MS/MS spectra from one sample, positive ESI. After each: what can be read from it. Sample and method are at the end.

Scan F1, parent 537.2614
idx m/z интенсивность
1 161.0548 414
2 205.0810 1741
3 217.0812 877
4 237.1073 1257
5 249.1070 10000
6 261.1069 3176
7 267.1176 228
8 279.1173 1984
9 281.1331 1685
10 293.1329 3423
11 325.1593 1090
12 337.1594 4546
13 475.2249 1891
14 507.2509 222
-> Candidate ion formulas, none certain: C27H41N2O7S+ (score 0.08, explains 95%). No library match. RT 4.0 min.

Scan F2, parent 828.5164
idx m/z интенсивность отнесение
1 87.0442 2252 C4H7O2+
2 89.0598 10000 C4H9O2+ (piece *CCOCCO)
3 128.0668 689
4 131.0704 1025 C6H11O3+
5 133.0860 3643 C6H13O3+ (piece *CCOCCOCCO)
6 162.1608 616
7 215.1565 668
8 235.8897 616
9 393.9105 751
10 458.3324 692
11 558.6187 672
12 577.5364 633
13 635.0273 717
14 650.1516 701
15 664.0806 623
16 731.5347 633
17 757.8688 800
18 793.4815 660 C36H73O18+
-> [M+NH4]+ of C36H74O19, probably OCCOCCOCCOCCOCCOCCOCCOCCOCCOCCOCCOCCOCCOCCOCCOCCOCCOCCO. RT 4.3 min.
Ranked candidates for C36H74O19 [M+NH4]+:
- OCCOCCOCCOCCOCCOCCOCCOCCOCCOCCOCCOCCOCCOCCOCCOCCOCCOCCO 0.71
- something else 0.29

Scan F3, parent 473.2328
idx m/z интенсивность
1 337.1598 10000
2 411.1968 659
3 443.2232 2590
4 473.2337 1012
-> Mass differences fit CH2O to 443.2232. Candidate ion formulas, none certain: C30H33O5+ (score 0.47, explains 94%); C21H38NaO10+ (score 0.15, explains 100%). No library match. RT 4.1 min.

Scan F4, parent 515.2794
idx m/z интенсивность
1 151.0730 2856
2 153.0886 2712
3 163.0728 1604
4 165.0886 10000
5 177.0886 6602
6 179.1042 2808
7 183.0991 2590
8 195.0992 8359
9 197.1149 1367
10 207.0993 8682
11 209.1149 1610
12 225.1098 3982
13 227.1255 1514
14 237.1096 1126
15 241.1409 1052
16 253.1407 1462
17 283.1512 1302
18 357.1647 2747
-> Formula: undetermined. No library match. RT 3.9 min.

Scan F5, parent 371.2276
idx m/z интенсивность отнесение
1 89.0597 10000 C4H9O2+
2 133.0858 3638 C6H13O3+
3 165.8373 331
4 177.1120 593 C8H17O4+
5 205.0832 404
6 207.0987 422
7 237.1089 327
8 253.1039 577
9 281.1352 533
10 288.8334 400
11 295.1145 324
12 297.1293 2219
13 320.1609 334
14 324.7109 334
15 325.1613 504
16 329.1563 1360
17 331.6573 341
18 335.9596 328
-> Best ion formula, uncertain: C16H35O9+. RT 2.7 min.

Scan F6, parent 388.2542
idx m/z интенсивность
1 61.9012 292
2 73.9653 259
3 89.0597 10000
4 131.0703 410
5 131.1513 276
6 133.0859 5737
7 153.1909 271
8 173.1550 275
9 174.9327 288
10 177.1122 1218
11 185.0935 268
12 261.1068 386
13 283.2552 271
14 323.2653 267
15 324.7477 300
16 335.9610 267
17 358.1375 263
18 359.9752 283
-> Fragments with one fitting formula: 89.0597 C4H9O2+. Possible markers: 89.0597 (polyethylene glycol unit). Formula: undetermined. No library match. RT 2.7 min.

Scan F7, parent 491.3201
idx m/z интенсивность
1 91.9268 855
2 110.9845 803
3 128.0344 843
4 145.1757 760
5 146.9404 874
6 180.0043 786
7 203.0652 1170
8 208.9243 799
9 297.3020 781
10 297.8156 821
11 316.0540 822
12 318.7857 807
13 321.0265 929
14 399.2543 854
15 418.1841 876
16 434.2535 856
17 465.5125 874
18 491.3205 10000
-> Best ion formula, uncertain: C24H44N4NaO5+. This ion alone may not settle the call. RT 2.9 min.

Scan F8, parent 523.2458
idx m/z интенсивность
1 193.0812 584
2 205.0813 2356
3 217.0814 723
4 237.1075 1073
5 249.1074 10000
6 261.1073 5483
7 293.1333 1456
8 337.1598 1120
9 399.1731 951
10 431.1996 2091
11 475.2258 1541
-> Candidate ion formulas, none certain: C26H39N2O7S+ (score 0.09, explains 88%). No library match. RT 3.5 min.

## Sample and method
Source: Methanobacterium
Instrument: Q-Exactive
Study design: Untargeted LC-MS/MS natural product screening of a methane-producing archaeon (Methanobacterium). Wild type, a 15N-labelled wild type and a knockout strain were each run in duplicate.
Run details: treatment: unlabelled; method: Q-Exactive, MS2 high resolution
Study: Methanobacter - Natural Product screen
MassIVE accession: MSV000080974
